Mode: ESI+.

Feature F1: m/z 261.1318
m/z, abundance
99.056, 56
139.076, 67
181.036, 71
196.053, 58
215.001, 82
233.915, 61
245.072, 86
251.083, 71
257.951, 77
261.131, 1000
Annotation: Small ions: 99.056 C4H7N2O+. Elutes at 2.4 min.

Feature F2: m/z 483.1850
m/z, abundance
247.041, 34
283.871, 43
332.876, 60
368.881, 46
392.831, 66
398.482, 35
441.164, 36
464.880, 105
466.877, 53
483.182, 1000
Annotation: Ion formula probably C21H32NaO11+. Another ion of the same compound would help confirm this. Elutes at 2.4 min.

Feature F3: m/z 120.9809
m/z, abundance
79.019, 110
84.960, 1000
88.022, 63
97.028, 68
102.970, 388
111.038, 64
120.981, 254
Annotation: Likely inorganic or metal-containing ion. This scan alone may not settle the call. (p = 0.70). Elutes at 2.5 min.

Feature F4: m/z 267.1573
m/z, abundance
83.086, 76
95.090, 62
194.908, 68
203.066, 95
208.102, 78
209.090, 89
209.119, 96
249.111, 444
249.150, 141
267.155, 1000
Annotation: Ion formula probably C13H24NaO4+. This scan alone may not settle the call. Elutes at 2.5 min.

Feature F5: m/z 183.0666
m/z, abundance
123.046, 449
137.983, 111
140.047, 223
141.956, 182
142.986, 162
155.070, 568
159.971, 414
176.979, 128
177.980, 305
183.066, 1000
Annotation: Ion formula probably C9H11O4+. Elutes at 2.6 min.

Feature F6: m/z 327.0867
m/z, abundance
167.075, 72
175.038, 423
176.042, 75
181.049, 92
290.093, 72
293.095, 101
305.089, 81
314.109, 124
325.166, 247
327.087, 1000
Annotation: Ion formula probably C18H15O6+. Elutes at 2.6 min.

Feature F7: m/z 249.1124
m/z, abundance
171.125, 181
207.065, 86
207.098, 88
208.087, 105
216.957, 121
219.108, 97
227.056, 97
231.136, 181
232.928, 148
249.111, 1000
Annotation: Ion formula probably C14H17O4+. This scan alone may not settle the call. Elutes at 2.7 min.

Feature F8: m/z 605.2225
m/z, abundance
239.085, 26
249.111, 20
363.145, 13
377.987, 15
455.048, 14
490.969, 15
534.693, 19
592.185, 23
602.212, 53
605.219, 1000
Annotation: Ion formula probably C28H38NaO13+. This scan alone may not settle the call. (p = 0.70). Elutes at 2.7 min.
Structure candidates for C28H38O13 [M+Na]+, most likely first: Lyoniresinol 9'-glucoside, COc1cc(C2c3c(cc(OC)c(O)c3OC)CC(CO)C2COC2OC(CO)C(O)C(O)C2O)cc(OC)c1O, p=0.16 | 5,5'-Dimethoxylariciresinol 4-O-glucoside, COc1cc(CC2COC(c3cc(OC)c(OC4OC(CO)C(O)C(O)C4O)c(OC)c3)C2CO)cc(OC)c1O, p=0.04 | Lyoniresinol 9-glucoside, COc1cc(C2c3c(cc(OC)c(O)c3OC)CC(COC3OC(CO)C(O)C(O)C3O)C2CO)cc(OC)c1O, p=0.03 | not listed, p=0.77

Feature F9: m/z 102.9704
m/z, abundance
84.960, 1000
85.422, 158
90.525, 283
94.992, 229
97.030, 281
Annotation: Likely inorganic or metal-containing ion. This scan alone may not settle the call. (p = 0.78). Elutes at 2.8 min.

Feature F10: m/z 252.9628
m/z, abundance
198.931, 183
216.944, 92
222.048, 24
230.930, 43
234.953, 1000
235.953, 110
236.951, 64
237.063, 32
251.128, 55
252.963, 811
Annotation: Likely inorganic or metal-containing ion. (p = 0.80). Elutes at 2.8 min.

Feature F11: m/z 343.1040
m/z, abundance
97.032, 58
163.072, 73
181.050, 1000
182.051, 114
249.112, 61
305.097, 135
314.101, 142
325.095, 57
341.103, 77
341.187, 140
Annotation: Likely formula C15H18O9 ([M+H]+, ion C15H19O9+). This scan alone may not settle the call. (p = 0.74). Elutes at 2.9 min.
Annotated peaks: 325.095: C15H17O8+ (loss of H2O) | 181.050: C9H9O4+

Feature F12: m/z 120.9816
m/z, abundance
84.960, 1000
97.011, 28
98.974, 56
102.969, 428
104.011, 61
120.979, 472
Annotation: Likely inorganic or metal-containing ion. This scan alone may not settle the call. (p = 0.78). Elutes at 2.9 min.

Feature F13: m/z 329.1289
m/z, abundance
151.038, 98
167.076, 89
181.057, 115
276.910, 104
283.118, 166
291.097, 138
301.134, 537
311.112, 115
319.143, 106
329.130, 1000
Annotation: Ion formula probably C21H17N2O2+. Elutes at 2.9 min.

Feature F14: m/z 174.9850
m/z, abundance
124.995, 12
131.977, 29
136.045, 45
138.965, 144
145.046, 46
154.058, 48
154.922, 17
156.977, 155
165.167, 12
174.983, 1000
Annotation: Likely inorganic or metal-containing ion. This scan alone may not settle the call. (p = 0.75). Elutes at 3.0 min.

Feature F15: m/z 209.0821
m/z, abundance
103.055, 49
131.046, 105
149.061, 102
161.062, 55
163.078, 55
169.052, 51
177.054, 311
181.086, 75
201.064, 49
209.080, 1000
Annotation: Likely formula C11H12O4 ([M+H]+, ion C11H13O4+). (p = 0.72). Elutes at 3.1 min.
Annotated peaks: 209.080: C11H13O4+ (precursor) | 181.086: C10H13O3+ (loss of CO) | 177.054: C10H9O3+ (loss of CH4O) | 161.062: C10H9O2+ (loss of CH4O2) | 149.061: C9H9O2+ (loss of C2H4O2) | 103.055: C8H7+
Structure candidates for C11H12O4 [M+H]+, most likely first: Sinapaldehyde, COc1cc(C=CC=O)cc(OC)c1O, p=0.06 | methyl (E)-3-(2,5-dihydroxy-4-methylphenyl)prop-2-enoate, COC(=O)C=Cc1cc(O)c(C)cc1O, p=0.04 | COC(=O)C1=COC2OCC3=CCC1C32, p=0.04 | methyl 3-(3,4-dihydroxy-2-methylphenyl)prop-2-enoate, COC(=O)C=Cc1ccc(O)c(O)c1C, p=0.04 | not listed, p=0.82

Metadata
MS platform: maXis
This injection: run type: blank; method: C18 reverse phase, ESI positive, maXis
Project: Shiseido skin samples
